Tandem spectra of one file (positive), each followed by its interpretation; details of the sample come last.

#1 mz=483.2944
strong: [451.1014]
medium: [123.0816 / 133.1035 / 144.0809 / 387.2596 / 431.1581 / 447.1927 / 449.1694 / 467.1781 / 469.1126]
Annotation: By mass alone: 144.0809 C10H10N+. No formula scored well. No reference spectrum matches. RT 311 s.

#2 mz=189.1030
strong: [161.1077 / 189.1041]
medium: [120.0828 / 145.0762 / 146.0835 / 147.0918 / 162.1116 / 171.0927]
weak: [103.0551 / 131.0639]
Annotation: Mass differences fit H2O to 171.0927, CO to 161.1077, C2H2O to 147.0918. No formula scored well. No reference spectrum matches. RT 290 s.

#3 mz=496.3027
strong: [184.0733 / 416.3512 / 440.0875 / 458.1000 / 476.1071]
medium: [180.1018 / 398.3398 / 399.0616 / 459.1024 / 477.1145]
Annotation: A weak lead: PC 15:0, C23H46NO8P, [M+H]+. Much of the strong signal is not assigned to this ion. RT 321 s.

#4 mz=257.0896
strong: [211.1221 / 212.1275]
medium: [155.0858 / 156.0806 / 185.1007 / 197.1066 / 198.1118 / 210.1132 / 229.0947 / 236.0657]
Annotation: Mass differences fit CO to 229.0947. By mass alone: 156.0806 C11H10N+. No formula scored well. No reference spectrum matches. RT 326 s.

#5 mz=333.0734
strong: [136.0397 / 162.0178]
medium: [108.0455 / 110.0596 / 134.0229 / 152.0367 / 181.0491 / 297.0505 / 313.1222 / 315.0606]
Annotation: Best ion formula, uncertain: C20H13O5+. A better scan would help confirm this. Much of the strong signal is not assigned to this ion. RT 280 s.

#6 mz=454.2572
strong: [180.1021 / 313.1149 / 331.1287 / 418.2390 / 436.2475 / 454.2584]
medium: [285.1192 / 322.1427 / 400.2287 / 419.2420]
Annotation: Mass differences fit H2O to 436.2475, 2 H2O to 418.2390. No formula scored well. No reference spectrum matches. RT 331 s.

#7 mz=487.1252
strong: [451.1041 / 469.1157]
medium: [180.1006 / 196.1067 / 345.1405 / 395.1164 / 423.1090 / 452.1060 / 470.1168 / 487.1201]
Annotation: Mass differences fit H2O to 469.1157, 2 H2O to 451.1041, CH2O2 + H2O to 423.1090. Candidate ion formulas, none certain: C21H25N2NaO8P+ (86% of fragment height). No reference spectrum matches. RT 309 s.

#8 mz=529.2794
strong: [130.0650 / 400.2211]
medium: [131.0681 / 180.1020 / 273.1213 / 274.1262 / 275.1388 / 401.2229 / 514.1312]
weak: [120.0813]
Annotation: By mass alone: 130.0650 C9H8N+, 120.0813 C8H10N+. Often a marker: 130.0650 (indole methylene); isomers are possible. No formula scored well. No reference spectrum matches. RT 320 s.

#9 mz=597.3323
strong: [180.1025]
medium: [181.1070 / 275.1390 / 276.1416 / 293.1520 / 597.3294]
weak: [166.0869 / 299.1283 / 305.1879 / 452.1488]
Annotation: Candidate ion formulas, none certain: C27H54N2O8PS+ (92% of fragment height); C30H49N2O10+ (89% of fragment height). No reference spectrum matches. RT 293 s.

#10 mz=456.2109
strong: [168.1009 [C9H14NO2+] / 180.1013 [C10H14NO2+] / 313.1185 / 456.2072 [precursor]]
medium: [126.0884 / 150.0919 [C9H12NO+] / 285.1227 [C16H17N2O3+] / 419.0516 / 438.1976 [C24H28N3O5+] / 454.2610]
Annotation: Best ion formula, uncertain: C24H30N3O6+. Estimated probability 0.78. RT 334 s.

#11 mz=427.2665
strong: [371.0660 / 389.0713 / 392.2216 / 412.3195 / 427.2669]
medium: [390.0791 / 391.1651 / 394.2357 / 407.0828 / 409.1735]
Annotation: No formula scored well. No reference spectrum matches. RT 374 s.

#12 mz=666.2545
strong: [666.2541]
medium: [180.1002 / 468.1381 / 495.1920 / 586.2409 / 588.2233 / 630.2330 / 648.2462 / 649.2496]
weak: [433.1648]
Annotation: Mass differences fit H2O to 648.2462, 2 H2O to 630.2330. No formula scored well. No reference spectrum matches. RT 367 s.

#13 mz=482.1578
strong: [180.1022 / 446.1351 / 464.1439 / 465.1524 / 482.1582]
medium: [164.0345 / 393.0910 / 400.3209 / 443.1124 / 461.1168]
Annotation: Mass differences fit 2 H2O to 446.1351. No formula scored well. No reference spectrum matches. RT 285 s.

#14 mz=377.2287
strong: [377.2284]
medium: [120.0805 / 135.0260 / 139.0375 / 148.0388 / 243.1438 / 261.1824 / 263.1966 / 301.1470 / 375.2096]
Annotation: By mass alone: 120.0805 C8H10N+. Often a marker: 120.0805 (phenylalanine immonium); isomers are possible. No formula scored well. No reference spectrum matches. RT 352 s.

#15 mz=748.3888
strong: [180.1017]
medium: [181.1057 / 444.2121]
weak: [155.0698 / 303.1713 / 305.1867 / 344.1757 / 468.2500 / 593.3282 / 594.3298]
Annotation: Candidate ion formulas, none certain: C39H58NO13+ (94% of fragment height). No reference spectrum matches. RT 341 s.

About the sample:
Species: Homo sapiens
Acquired on: maXis
Study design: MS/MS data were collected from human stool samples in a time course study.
Material: stool
Method: maXis instrument, MS/MS
Data set: Human Stool Study from Human Stool
Tags: Human, Time Course, Stool
